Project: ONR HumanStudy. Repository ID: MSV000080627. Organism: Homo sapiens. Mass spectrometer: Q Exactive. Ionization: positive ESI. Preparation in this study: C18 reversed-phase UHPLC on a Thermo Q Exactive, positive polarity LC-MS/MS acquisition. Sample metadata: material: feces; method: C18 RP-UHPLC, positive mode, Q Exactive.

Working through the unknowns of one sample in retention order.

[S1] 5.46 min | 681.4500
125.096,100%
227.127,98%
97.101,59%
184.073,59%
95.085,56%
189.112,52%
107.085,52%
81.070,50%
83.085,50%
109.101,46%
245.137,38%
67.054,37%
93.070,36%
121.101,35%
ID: By mass alone: 109.101 C8H13+, 97.101 C7H13+, 83.085 C6H11+, 81.070 C6H9+, 67.054 C5H7+. Formula: undetermined. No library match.

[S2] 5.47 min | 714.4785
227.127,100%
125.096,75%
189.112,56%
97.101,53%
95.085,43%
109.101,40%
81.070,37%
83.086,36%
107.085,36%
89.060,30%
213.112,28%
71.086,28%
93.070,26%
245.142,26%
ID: By mass alone: 109.101 C8H13+, 107.085 C8H11+, 97.101 C7H13+, 89.060 C4H9O2+, 83.086 C6H11+, 81.070 C6H9+, 71.086 C5H11+. Commonly read as 89.060 (polyethylene glycol unit), though other structures fit. Tentative formulas, best first: C38H68NO11+ 0.14. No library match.

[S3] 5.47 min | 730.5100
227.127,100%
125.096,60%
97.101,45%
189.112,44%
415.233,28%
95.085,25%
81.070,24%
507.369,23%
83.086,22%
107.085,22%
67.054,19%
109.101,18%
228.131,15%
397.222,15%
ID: Tentative composition C39H72NO11+.
Assigned peaks: m/z 507.369 C30H51O6+; m/z 415.233 C21H35O8+; m/z 397.222 C21H33O7+; m/z 227.127 C12H19O4+; m/z 189.112 C9H17O4+; m/z 109.101 C8H13+; m/z 107.085 C8H11+; m/z 97.101 C7H13+; m/z 95.085 C7H11+; m/z 83.086 C6H11+; m/z 81.070 C6H9+; m/z 67.054 C5H7+

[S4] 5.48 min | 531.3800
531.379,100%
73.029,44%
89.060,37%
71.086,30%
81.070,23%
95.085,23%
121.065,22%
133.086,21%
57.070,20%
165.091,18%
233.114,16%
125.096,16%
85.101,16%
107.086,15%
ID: By mass alone: 107.086 C8H11+, 95.085 C7H11+, 89.060 C4H9O2+, 85.101 C6H13+, 81.070 C6H9+, 73.029 C3H5O2+, 71.086 C5H11+, 57.070 C4H9+. Commonly read as 89.060 (polyethylene glycol unit), though other structures fit. Formula: undetermined. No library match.

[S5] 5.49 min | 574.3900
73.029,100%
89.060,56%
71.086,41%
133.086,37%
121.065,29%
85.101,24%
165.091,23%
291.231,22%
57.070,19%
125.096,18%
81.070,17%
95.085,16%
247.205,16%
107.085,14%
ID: Tentatively CCCCCCCCCc1ccc(OCCOCCOCCOCCOCCOCCOCCC(=O)O)cc1 or a related isomer (C30H52O9, [M+NH4]+).
Ranked candidates for C30H52O9 [M+NH4]+: 0.21 CCCCCCCCCc1ccc(OCCOCCOCCOCCOCCOCCOCCC(=O)O)cc1; 0.05 CCCCCCCCCc1ccc(OCCOCCOCCOCCOCCOCCOCCOC=O)cc1 (in silico); 0.74 none of these
Assigned peaks: m/z 291.231 C19H31O2+; m/z 247.205 C17H27O+; m/z 165.091 C10H13O2+; m/z 133.086 C6H13O3+; m/z 121.065 C8H9O+; m/z 107.085 C8H11+; m/z 95.085 C7H11+; m/z 89.060 C4H9O2+; m/z 85.101 C6H13+; m/z 81.070 C6H9+; m/z 73.029 C3H5O2+; m/z 71.086 C5H11+; m/z 57.070 C4H9+

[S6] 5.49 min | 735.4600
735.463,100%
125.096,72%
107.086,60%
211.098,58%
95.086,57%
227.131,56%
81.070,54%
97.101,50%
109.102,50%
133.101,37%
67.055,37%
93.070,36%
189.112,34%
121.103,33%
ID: By mass alone: 133.101 C10H13+, 109.102 C8H13+, 107.086 C8H11+, 97.101 C7H13+, 95.086 C7H11+, 81.070 C6H9+, 67.055 C5H7+. Tentative formulas, best first: C48H63O6+ 0.20. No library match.

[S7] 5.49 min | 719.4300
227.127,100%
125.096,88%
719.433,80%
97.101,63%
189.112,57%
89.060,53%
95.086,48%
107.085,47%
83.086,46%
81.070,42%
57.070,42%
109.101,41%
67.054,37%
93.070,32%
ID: By mass alone: 107.085 C8H11+, 97.101 C7H13+, 95.086 C7H11+, 93.070 C7H9+, 89.060 C4H9O2+, 83.086 C6H11+, 81.070 C6H9+, 67.054 C5H7+, 57.070 C4H9+. Commonly read as 89.060 (polyethylene glycol unit), though other structures fit. Formula: undetermined. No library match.

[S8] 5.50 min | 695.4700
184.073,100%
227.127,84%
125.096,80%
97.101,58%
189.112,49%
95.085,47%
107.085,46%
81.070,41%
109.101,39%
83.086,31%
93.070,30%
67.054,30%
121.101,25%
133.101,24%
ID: By mass alone: 133.101 C10H13+, 109.101 C8H13+, 107.085 C8H11+, 97.101 C7H13+, 93.070 C7H9+, 83.086 C6H11+, 81.070 C6H9+, 67.054 C5H7+. Formula: undetermined. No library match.

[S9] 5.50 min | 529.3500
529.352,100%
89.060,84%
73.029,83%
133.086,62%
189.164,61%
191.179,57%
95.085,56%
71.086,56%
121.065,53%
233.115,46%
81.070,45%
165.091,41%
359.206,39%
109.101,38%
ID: Tentative composition C30H50NaO6+. This scan alone may not settle the call.
Assigned peaks: m/z 529.352 precursor; m/z 233.115 C12H18NaO3+; m/z 191.179 C14H23+; m/z 189.164 C14H21+; m/z 165.091 C10H13O2+; m/z 121.065 C8H9O+; m/z 109.101 C8H13+; m/z 95.085 C7H11+; m/z 81.070 C6H9+; m/z 73.029 C3H5O2+; m/z 71.086 C5H11+

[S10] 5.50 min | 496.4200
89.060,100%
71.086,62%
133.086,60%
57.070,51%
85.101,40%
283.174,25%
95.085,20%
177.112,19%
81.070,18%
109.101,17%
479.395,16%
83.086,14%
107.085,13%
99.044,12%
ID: Tentatively 3,6,9,12,15,18-Hexaoxadotriacontan-1-ol, CCCCCCCCCCCCCCOCCOCCOCCOCCOCCOCCO or a related isomer (C26H54O7, [M+NH4]+). Likely class: Organooxygen compounds.
Ranked candidates for C26H54O7 [M+NH4]+: 0.64 3,6,9,12,15,18-Hexaoxadotriacontan-1-ol, CCCCCCCCCCCCCCOCCOCCOCCOCCOCCOCCO; 0.36 none of these
Assigned peaks: m/z 479.395 C26H55O7+ (loss of NH3); m/z 283.174 C12H27O7+; m/z 109.101 C8H13+; m/z 107.085 C8H11+; m/z 99.044 C5H7O2+; m/z 95.085 C7H11+; m/z 85.101 C6H13+; m/z 83.086 C6H11+; m/z 81.070 C6H9+; m/z 71.086 C5H11+; m/z 57.070 C4H9+

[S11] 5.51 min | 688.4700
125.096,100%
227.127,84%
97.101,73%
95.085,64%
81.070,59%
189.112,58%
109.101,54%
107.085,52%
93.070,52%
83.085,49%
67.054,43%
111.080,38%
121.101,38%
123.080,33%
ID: By mass alone: 109.101 C8H13+, 107.085 C8H11+, 97.101 C7H13+, 93.070 C7H9+, 83.085 C6H11+, 81.070 C6H9+, 67.054 C5H7+. Tentative formulas, best first: C40H67NO6P+ 0.11. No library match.

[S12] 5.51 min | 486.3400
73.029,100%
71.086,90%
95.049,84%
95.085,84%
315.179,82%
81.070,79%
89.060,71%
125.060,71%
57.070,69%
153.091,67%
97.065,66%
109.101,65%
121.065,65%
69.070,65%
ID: Tentative composition C26H48NO7+. This scan alone may not settle the call.
Assigned peaks: m/z 315.179 C16H27O6+; m/z 153.091 C9H13O2+; m/z 125.060 C7H9O2+; m/z 121.065 C8H9O+; m/z 109.101 C8H13+; m/z 97.065 C6H9O+; m/z 95.085 C7H11+; m/z 95.049 C6H7O+; m/z 81.070 C6H9+; m/z 73.029 C3H5O2+; m/z 71.086 C5H11+; m/z 69.070 C5H9+; m/z 57.070 C4H9+

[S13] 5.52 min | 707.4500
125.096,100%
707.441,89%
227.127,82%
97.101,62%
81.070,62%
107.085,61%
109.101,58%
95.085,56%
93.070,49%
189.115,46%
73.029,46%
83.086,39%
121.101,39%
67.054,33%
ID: By mass alone: 109.101 C8H13+, 107.085 C8H11+, 97.101 C7H13+, 93.070 C7H9+, 83.086 C6H11+, 81.070 C6H9+, 73.029 C3H5O2+, 67.054 C5H7+. Tentative formulas, best first: C43H63O8+ 0.13. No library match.

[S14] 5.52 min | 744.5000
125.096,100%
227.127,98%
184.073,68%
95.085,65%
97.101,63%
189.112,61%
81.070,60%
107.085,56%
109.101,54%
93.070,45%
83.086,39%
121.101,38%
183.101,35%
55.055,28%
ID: By mass alone: 109.101 C8H13+, 107.085 C8H11+, 97.101 C7H13+, 93.070 C7H9+, 83.086 C6H11+, 81.070 C6H9+, 55.055 C4H7+. Tentative formulas, best first: C43H70NO9+ 0.08. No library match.

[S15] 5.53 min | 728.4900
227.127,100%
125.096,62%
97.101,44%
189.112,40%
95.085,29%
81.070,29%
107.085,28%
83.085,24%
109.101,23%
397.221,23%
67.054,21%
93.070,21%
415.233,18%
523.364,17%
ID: Tentative composition C39H70NO11+.
Assigned peaks: m/z 523.364 C30H51O7+; m/z 415.233 C21H35O8+; m/z 397.221 C21H33O7+; m/z 227.127 C12H19O4+; m/z 189.112 C9H17O4+; m/z 109.101 C8H13+; m/z 107.085 C8H11+; m/z 97.101 C7H13+; m/z 95.085 C7H11+; m/z 93.070 C7H9+; m/z 83.085 C6H11+; m/z 81.070 C6H9+; m/z 67.054 C5H7+

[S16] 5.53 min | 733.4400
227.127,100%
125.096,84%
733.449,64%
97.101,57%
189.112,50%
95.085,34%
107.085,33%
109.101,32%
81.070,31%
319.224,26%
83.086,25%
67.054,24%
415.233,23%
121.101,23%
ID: By mass alone: 109.101 C8H13+, 107.085 C8H11+, 97.101 C7H13+, 83.086 C6H11+, 81.070 C6H9+, 67.054 C5H7+. Formula: undetermined. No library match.

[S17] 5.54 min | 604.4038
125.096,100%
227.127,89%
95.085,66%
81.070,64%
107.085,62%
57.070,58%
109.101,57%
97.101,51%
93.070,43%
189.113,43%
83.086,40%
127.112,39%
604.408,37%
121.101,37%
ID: By mass alone: 109.101 C8H13+, 107.085 C8H11+, 97.101 C7H13+, 83.086 C6H11+, 81.070 C6H9+, 57.070 C4H9+. Tentative formulas, best first: C31H58NO10+ 0.22. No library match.

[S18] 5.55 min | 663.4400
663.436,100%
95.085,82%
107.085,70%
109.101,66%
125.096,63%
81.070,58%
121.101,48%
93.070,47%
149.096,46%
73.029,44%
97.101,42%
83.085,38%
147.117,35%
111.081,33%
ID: By mass alone: 147.117 C11H15+, 109.101 C8H13+, 97.101 C7H13+, 93.070 C7H9+, 83.085 C6H11+, 81.070 C6H9+, 73.029 C3H5O2+. Formula: undetermined. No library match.

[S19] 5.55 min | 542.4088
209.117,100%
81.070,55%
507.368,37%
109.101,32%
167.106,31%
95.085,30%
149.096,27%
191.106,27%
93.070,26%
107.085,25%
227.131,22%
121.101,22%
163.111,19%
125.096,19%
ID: Tentative composition C30H56NO7+. The call may need more than this one scan.
Assigned peaks: m/z 507.368 C30H51O6+ (loss of H2O + NH3); m/z 209.117 C12H17O3+; m/z 191.106 C12H15O2+; m/z 167.106 C10H15O2+; m/z 163.111 C11H15O+; m/z 109.101 C8H13+; m/z 107.085 C8H11+; m/z 95.085 C7H11+; m/z 93.070 C7H9+; m/z 81.070 C6H9+

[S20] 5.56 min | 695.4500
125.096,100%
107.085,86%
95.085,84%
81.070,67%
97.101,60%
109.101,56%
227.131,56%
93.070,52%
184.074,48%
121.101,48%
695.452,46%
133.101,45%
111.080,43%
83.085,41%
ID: By mass alone: 109.101 C8H13+, 107.085 C8H11+, 97.101 C7H13+, 83.085 C6H11+, 81.070 C6H9+. Tentative formulas, best first: C42H63O8+ 0.13. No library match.

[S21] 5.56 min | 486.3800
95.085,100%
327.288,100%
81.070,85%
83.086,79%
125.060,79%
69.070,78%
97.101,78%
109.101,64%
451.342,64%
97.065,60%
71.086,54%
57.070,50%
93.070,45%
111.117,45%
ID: Tentative composition C27H52NO6+.
Assigned peaks: m/z 451.342 C27H47O5+ (loss of H2O + NH3); m/z 327.288 C20H39O3+; m/z 125.060 C7H9O2+; m/z 111.117 C8H15+; m/z 109.101 C8H13+; m/z 97.101 C7H13+; m/z 97.065 C6H9O+; m/z 95.085 C7H11+; m/z 93.070 C7H9+; m/z 83.086 C6H11+; m/z 81.070 C6H9+; m/z 71.086 C5H11+; m/z 69.070 C5H9+; m/z 57.070 C4H9+

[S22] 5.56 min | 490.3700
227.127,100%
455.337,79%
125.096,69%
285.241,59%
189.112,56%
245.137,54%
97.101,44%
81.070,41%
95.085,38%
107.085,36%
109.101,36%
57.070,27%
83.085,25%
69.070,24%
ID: Tentative composition C26H52NO7+.
Assigned peaks: m/z 455.337 C26H47O6+ (loss of H2O + NH3); m/z 285.241 C17H33O3+; m/z 245.137 C12H21O5+; m/z 227.127 C12H19O4+; m/z 189.112 C9H17O4+; m/z 109.101 C8H13+; m/z 107.085 C8H11+; m/z 97.101 C7H13+; m/z 95.085 C7H11+; m/z 83.085 C6H11+; m/z 81.070 C6H9+; m/z 69.070 C5H9+; m/z 57.070 C4H9+

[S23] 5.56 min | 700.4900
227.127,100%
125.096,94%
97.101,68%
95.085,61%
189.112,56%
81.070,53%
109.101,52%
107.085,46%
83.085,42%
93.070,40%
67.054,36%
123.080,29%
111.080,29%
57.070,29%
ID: Tentative composition C38H70NO10+.
Assigned peaks: m/z 227.127 C12H19O4+; m/z 189.112 C9H17O4+; m/z 111.080 C7H11O+; m/z 109.101 C8H13+; m/z 107.085 C8H11+; m/z 97.101 C7H13+; m/z 95.085 C7H11+; m/z 93.070 C7H9+; m/z 83.085 C6H11+; m/z 81.070 C6H9+; m/z 67.054 C5H7+; m/z 57.070 C4H9+

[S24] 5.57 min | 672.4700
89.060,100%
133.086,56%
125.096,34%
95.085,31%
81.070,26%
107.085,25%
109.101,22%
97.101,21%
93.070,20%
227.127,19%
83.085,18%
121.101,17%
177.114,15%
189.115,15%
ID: Tentative composition C36H66NO10+.
Assigned peaks: m/z 227.127 C12H19O4+; m/z 109.101 C8H13+; m/z 107.085 C8H11+; m/z 97.101 C7H13+; m/z 95.085 C7H11+; m/z 93.070 C7H9+; m/z 83.085 C6H11+; m/z 81.070 C6H9+

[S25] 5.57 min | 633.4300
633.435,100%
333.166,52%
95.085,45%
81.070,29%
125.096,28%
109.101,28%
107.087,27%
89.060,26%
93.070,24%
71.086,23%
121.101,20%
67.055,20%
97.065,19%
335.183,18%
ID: Tentative composition C35H62NaO8+. Another ion of the same compound would help confirm this.
Assigned peaks: m/z 633.435 precursor; m/z 109.101 C8H13+; m/z 107.087 C8H11+; m/z 97.065 C6H9O+; m/z 95.085 C7H11+; m/z 93.070 C7H9+; m/z 81.070 C6H9+; m/z 71.086 C5H11+; m/z 67.055 C5H7+

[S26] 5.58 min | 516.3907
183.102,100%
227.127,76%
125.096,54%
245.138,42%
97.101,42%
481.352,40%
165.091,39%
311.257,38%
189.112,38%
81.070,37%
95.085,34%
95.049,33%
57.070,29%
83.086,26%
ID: Tentative composition C28H54NO7+.
Assigned peaks: m/z 481.352 C28H49O6+ (loss of H2O + NH3); m/z 311.257 C19H35O3+; m/z 245.138 C12H21O5+; m/z 227.127 C12H19O4+; m/z 189.112 C9H17O4+; m/z 183.102 C10H15O3+; m/z 165.091 C10H13O2+; m/z 97.101 C7H13+; m/z 95.085 C7H11+; m/z 95.049 C6H7O+; m/z 83.086 C6H11+; m/z 81.070 C6H9+; m/z 57.070 C4H9+

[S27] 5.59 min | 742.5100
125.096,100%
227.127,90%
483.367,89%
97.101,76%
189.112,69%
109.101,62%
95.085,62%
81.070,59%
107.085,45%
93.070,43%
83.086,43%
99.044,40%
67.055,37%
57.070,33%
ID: By mass alone: 109.101 C8H13+, 97.101 C7H13+, 93.070 C7H9+, 83.086 C6H11+, 81.070 C6H9+, 67.055 C5H7+, 57.070 C4H9+. Tentative formulas, best first: C40H72NO11+ 0.14. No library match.

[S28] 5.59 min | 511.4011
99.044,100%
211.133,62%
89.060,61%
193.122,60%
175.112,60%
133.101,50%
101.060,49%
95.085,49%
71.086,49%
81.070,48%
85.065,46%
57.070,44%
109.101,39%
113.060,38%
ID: By mass alone: 133.101 C10H13+, 109.101 C8H13+, 89.060 C4H9O2+, 81.070 C6H9+, 71.086 C5H11+, 57.070 C4H9+. Commonly read as 89.060 (polyethylene glycol unit), though other structures fit. Tentative formulas, best first: C30H55O6+ 0.24. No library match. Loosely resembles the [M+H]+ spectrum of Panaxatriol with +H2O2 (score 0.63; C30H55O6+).

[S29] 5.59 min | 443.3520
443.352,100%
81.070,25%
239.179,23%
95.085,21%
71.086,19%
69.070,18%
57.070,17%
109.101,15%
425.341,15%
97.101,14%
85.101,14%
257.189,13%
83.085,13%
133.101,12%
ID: C29H47O3+; most likely C29H46O3 as [M+H]+. No structure assigned. This scan alone may not settle the call.
Ranked candidates for C29H46O3 [M+H]+: 0.08 C=C(C)C1CCC2(C)CCC3(C)C(CCC4C5(C)C(O)OC(=O)C(C)(C)C5CCC43C)C12; 0.03 CC1(C)CCC23CCC4C5(C)CCC6C(C)(C)C(O)CCC6(C)C5CCC4(OC2=O)C3C1; 0.89 none of these
Assigned peaks: m/z 443.352 precursor; m/z 425.341 C29H45O2+ (loss of H2O); m/z 257.189 C18H25O+; m/z 239.179 C18H23+; m/z 133.101 C10H13+; m/z 109.101 C8H13+; m/z 97.101 C7H13+; m/z 95.085 C7H11+; m/z 85.101 C6H13+; m/z 83.085 C6H11+; m/z 81.070 C6H9+; m/z 71.086 C5H11+; m/z 69.070 C5H9+; m/z 57.070 C4H9+
